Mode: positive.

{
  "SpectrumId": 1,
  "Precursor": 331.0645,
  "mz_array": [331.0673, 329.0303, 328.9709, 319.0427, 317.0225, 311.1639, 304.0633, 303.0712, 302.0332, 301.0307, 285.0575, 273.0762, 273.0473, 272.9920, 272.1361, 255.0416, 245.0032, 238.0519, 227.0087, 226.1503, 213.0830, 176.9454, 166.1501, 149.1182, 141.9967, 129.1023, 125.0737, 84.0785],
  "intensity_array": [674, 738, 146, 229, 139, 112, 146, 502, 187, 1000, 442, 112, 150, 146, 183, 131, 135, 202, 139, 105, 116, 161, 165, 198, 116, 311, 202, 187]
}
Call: Ion formula probably C17H13ClFN2O2+. Retention time: 2.0 min.

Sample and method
Species named by the depositors: Escherichia coli
MS platform: maXis 4G
Material: culture supernatant
Extract: solid-phase extraction, methanol eluate
Medium: tryptic soy broth
Data set: AMG Bloom Attack
